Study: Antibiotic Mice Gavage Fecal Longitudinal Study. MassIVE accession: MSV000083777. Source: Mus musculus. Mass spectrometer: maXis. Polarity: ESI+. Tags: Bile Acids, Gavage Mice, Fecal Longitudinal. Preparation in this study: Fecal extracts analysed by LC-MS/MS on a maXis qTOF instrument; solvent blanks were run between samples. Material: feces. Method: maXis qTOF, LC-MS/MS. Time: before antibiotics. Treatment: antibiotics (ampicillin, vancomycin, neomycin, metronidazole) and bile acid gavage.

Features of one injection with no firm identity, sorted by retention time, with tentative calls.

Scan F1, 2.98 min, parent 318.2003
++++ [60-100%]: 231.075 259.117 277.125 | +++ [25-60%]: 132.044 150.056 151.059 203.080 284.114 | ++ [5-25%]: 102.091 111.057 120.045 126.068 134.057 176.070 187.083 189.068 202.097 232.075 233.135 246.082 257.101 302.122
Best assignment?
No confident match or formula.

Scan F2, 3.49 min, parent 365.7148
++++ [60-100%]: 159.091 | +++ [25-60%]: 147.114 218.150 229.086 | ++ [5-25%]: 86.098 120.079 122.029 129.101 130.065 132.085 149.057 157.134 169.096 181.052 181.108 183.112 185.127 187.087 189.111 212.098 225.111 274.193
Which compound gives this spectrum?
By mass alone: 159.091 C10H11N2+, 157.134 C8H17N2O+, 130.065 C9H8N+. Possible markers: 159.091 (tryptophan immonium).

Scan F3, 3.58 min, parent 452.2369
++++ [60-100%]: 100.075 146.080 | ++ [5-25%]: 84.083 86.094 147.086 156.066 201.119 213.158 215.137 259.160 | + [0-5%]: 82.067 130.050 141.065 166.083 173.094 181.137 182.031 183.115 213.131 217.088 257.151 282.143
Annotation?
Ion C22H34N3O7+, likely [M+H]+ of C22H33N3O7; structure open. Likely class: Carboxylic acids and derivatives. Confidence 0.84.
Fragment ions: 100.075 C5H10NO+; 130.050 C5H8NO3+; 141.065 C6H9N2O2+; 146.080 C6H12NO3+; 156.066 C7H10NO3+; 166.083 C4H12N3O4+; 213.158 C11H21N2O2+; 282.143 C13H20N3O4+

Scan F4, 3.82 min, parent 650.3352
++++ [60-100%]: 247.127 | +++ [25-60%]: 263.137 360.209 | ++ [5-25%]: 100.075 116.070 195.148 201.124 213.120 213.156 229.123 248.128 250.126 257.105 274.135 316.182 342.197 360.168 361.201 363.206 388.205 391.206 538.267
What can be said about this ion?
Ion C31H48N5O10+, likely [M+H]+ of C31H47N5O10; structure open. Confidence 0.76.
Fragment ions: 100.075 C5H10NO+; 116.070 C5H10NO2+; 195.148 C11H19N2O+; 201.124 C9H17N2O3+; 213.120 C5H17N4O5+; 229.123 C15H17O2+; 257.105 C15H15NO3+•; 360.209 C11H30N5O8+; 361.201 C21H29O5+; 363.206 C23H27N2O2+; 391.206 C17H31N2O8+

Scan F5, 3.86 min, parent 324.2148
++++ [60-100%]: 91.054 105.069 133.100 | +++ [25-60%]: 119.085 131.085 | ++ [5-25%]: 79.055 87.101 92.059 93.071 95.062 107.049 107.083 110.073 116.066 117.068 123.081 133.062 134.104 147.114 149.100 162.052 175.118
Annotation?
Ion formula C18H30NO4+; adduct and structure open. This scan alone may not settle the call. Confidence 0.94.
Fragment ions: 79.055 C6H7+; 91.054 C7H7+; 93.071 C7H9+; 105.069 C8H9+; 107.049 C7H7O+; 119.085 C9H11+; 131.085 C10H11+

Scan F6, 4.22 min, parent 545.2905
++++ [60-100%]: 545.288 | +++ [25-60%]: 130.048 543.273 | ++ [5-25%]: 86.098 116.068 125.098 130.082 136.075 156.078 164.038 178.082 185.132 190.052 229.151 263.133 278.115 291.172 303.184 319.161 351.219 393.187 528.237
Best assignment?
Unassigned.

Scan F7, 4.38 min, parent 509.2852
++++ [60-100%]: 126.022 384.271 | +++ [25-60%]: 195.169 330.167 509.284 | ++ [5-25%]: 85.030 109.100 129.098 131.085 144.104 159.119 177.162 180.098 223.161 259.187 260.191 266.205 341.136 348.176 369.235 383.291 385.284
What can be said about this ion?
By mass alone: 131.085 C10H11+.

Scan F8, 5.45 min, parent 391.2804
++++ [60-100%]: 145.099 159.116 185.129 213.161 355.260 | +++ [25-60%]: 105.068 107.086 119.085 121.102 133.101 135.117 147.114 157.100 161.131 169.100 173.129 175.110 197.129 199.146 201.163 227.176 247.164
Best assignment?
Precursor loses 2 H2O to 355.260. By mass alone: 159.116 C12H15+, 135.117 C10H15+, 133.101 C10H13+, 121.102 C9H13+, 119.085 C9H11+, 107.086 C8H11+.

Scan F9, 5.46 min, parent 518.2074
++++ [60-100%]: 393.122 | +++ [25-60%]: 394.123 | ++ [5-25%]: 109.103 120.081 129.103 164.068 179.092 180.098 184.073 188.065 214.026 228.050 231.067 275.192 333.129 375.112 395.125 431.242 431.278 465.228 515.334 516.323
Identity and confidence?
By mass alone: 129.103 C6H13N2O+, 120.081 C8H10N+.

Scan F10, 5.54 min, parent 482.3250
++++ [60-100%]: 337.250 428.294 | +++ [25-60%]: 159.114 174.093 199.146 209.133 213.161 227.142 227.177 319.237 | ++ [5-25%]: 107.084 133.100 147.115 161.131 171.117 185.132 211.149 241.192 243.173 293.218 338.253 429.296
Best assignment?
Precursor loses 3 H2O to 428.294. By mass alone: 171.117 C13H15+.

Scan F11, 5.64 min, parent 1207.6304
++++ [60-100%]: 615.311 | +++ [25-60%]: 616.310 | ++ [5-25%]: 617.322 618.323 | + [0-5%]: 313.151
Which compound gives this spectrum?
Ion formula C66H88N8NaO12+; adduct and structure open. Some main peaks are unassigned, so the spectrum may be mixed.

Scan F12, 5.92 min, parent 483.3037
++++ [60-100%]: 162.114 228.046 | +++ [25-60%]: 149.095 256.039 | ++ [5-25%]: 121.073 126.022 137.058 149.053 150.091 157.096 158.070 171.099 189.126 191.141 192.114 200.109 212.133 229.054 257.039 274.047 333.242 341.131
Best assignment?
Unknown.

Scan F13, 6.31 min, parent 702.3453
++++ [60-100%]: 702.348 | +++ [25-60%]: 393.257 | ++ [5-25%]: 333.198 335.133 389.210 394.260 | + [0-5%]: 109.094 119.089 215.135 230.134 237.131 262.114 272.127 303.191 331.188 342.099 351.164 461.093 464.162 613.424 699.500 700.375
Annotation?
No confident match or formula.

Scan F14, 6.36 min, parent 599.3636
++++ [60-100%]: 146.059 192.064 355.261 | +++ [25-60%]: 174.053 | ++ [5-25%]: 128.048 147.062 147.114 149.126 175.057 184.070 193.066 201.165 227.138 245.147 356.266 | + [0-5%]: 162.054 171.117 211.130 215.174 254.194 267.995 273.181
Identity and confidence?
Ion C34H51N2O7+, likely [M+NH4]+ of C34H47NO7; structure open. Confidence 0.92.
Fragment ions: 146.059 C9H8NO+; 171.117 C13H15+; 215.174 C11H23N2O2+; 227.138 C11H19N2O3+; 355.261 C24H35O2+
Candidates for C34H47NO7 [M+NH4]+, with the chance of each: 0.15 CC(CCC(=O)O)C1CCC2C3C(O)CC4CC(OC(=O)CC5C(=O)Nc6ccccc65)CCC4(C)C3CC(O)C12C (in silico); 0.85 not listed

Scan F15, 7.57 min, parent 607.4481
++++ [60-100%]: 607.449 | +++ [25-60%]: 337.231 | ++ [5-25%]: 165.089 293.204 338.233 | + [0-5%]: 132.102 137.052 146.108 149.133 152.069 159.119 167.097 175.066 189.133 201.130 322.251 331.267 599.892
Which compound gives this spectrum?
By mass alone: 149.133 C11H17+, 132.102 C6H14NO2+.
